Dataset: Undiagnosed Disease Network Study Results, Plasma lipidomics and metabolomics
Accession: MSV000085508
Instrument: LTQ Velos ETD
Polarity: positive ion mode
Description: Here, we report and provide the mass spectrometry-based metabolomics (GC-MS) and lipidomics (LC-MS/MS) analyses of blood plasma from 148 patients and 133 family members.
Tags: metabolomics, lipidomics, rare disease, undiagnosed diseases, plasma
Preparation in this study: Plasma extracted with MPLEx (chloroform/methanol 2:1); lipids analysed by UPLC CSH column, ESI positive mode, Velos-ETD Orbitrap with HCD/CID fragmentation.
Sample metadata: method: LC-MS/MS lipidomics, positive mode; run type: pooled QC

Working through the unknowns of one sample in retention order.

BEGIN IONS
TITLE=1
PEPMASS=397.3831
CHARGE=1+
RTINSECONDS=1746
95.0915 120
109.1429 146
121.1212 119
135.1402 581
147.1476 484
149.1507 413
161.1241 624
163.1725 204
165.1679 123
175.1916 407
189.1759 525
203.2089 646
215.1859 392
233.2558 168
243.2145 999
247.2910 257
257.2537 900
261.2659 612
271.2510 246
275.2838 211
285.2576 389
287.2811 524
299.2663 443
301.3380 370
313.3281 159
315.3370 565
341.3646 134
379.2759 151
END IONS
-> Best ion formula, uncertain: C29H49+. A better scan would help confirm this. Much of the strong signal is not assigned to this ion.

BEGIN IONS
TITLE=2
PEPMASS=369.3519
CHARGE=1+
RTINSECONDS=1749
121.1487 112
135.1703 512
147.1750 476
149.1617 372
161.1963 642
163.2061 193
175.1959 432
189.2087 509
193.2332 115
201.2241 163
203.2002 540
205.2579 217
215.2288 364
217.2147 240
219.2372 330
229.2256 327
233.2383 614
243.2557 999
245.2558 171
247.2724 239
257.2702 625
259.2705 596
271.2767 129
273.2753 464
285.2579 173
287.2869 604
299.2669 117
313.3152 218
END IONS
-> Best ion formula, uncertain: C27H45+. A better scan would help confirm this. Much of the strong signal is not assigned to this ion.

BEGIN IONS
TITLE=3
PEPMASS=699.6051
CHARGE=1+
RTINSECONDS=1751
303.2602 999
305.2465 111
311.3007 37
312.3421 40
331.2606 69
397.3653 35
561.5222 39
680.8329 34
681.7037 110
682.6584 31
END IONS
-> Ion formula C47H80NaO2+; adduct and structure open. A better scan would help confirm this.

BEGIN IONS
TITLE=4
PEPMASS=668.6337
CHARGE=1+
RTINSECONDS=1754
95.0260 57
205.0928 57
256.1582 88
281.2706 63
283.2640 802 C18H35O2+
311.2946 999 C20H39O2+
312.2994 70
369.3312 73
376.3813 66
430.3737 61
457.6900 62
489.2346 58
620.2424 58
640.6888 59
END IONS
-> Lipid CE 18:1 (C45H78O2, [M+NH4]+); chains and positions are not fixed. A better scan would help confirm this.

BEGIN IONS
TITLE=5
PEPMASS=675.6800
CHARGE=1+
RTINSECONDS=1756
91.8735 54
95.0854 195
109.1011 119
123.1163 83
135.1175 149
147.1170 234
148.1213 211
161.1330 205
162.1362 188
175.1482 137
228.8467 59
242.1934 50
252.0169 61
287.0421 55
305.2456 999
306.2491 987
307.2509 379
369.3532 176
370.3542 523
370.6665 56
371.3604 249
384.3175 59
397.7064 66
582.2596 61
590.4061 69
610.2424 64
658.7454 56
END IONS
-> Small ions: 161.1330 C12H17+, 147.1170 C11H15+, 135.1175 C10H15+, 123.1163 C9H15+, 109.1011 C8H13+, 95.0854 C7H11+. Formula: undetermined. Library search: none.

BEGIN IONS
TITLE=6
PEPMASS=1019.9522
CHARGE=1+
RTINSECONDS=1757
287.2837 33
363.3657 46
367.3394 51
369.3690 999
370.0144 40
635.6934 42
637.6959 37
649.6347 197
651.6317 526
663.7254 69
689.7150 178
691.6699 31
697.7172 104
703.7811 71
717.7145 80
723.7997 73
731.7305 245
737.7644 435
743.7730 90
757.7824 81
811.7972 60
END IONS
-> Best ion formula, uncertain: C72H123O2+. A better scan would help confirm this.

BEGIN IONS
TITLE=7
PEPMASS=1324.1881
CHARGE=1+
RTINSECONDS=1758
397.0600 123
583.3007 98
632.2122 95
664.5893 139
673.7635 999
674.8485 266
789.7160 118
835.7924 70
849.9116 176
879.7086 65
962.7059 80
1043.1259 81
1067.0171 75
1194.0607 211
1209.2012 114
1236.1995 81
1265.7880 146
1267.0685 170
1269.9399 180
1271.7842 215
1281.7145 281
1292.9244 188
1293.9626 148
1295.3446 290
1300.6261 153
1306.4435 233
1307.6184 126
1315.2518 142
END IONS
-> Best ion formula, uncertain: C90H156NaO4+. Another ion of the same compound would help confirm this. Much of the strong signal is not assigned to this ion.

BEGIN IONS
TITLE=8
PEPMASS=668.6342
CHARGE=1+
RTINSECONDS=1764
92.0843 43
120.1073 43
150.9653 47
163.0077 42
273.8083 47
276.1256 45
283.2639 999 C18H35O2+
311.2952 939 C20H39O2+
312.2982 72
352.7749 45
358.1276 47
394.3262 44
449.0815 48
464.4735 39
580.9068 41
622.6149 54
END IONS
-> Lipid CE 18:1 (C45H78O2, [M+NH4]+); chains and positions are not fixed. A better scan would help confirm this.

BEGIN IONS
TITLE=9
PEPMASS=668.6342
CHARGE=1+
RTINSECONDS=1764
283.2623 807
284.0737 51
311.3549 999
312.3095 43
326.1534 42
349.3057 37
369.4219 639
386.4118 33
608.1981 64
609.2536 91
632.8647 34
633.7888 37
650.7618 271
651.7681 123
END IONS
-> Best ion formula, uncertain: C45H82NO2+.

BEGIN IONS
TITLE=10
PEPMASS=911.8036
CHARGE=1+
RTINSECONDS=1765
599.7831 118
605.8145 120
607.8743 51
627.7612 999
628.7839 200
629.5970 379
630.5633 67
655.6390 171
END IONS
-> Ion formula C57H108NaO6+; adduct and structure open. A better scan would help confirm this.

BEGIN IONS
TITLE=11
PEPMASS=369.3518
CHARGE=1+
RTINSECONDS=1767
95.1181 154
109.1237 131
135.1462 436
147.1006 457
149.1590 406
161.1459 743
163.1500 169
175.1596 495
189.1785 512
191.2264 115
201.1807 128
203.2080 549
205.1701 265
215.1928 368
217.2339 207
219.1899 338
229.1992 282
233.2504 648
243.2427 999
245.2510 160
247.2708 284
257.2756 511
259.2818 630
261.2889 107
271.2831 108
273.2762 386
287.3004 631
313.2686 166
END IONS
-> Best ion formula, uncertain: C27H45+. A better scan would help confirm this. Much of the strong signal is not assigned to this ion.

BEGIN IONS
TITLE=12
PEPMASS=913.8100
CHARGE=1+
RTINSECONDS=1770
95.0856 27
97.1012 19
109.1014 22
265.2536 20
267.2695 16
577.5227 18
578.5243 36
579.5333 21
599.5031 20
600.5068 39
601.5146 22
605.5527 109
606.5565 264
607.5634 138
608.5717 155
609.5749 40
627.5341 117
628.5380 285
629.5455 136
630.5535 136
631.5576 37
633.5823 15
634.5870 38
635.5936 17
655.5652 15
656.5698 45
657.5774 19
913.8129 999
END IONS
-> Best ion formula, uncertain: C57H108NaO6+. The selected precursor is its M+2 isotope peak.

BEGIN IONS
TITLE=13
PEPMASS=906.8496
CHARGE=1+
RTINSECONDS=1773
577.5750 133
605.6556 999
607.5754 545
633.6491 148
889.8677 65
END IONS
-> Best ion formula, uncertain: C57H112NO6+. A better scan would help confirm this.

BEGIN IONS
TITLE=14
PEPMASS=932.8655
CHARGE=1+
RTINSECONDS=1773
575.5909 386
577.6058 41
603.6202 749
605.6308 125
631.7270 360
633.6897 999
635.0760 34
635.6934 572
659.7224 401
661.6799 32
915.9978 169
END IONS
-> Best ion formula, uncertain: C59H114NO6+.

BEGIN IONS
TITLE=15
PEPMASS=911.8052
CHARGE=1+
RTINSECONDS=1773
95.0856 15 C7H11+
97.1013 10 C7H13+
109.1013 11 C8H13+
111.1172 6
123.1172 7 C9H15+
265.2536 14 C18H33O+
267.2690 9 C18H35O+
577.5211 26 C37H69O4+
578.5268 7
599.5035 24 C37H68NaO4+
600.5070 9
605.5526 165 C39H73O4+
606.5567 51
607.5680 95 C39H75O4+
608.5720 27
627.5342 175 C39H72NaO4+
628.5383 55
629.5500 84
630.5535 25
633.5833 24 C41H77O4+
634.5880 8
655.5660 23 C41H76NaO4+
656.5707 8
911.8071 999 precursor
END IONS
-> Likely formula C57H108O6 ([M+Na]+, ion C57H108NaO6+). Likely class: Glycerolipids.

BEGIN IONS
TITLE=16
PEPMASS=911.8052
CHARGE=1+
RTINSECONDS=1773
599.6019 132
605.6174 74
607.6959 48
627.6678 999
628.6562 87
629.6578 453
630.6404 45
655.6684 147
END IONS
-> Ion formula C57H108NaO6+; adduct and structure open. A better scan would help confirm this.

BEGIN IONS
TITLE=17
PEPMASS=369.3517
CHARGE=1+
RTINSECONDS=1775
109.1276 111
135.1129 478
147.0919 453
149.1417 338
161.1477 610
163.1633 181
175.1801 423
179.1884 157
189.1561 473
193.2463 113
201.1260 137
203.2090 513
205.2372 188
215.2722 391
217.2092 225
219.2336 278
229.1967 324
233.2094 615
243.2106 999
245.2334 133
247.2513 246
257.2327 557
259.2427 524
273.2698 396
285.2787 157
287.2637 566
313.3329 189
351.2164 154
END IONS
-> Best ion formula, uncertain: C27H45+. Much of the strong signal is not assigned to this ion.

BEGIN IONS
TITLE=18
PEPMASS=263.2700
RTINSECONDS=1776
104.9924 80
132.1386 999 C7H18NO+
END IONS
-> Best ion formula, uncertain: C14H35N2O2+.

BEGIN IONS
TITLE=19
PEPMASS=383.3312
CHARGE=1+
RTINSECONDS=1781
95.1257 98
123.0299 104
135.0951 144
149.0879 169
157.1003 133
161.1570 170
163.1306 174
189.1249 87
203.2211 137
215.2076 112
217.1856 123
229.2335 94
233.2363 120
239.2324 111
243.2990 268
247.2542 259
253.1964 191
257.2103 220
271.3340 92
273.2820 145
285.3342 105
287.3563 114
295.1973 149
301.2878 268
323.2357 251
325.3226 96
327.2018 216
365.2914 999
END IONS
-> Best ion formula, uncertain: C27H43O+. A better scan would help confirm this.
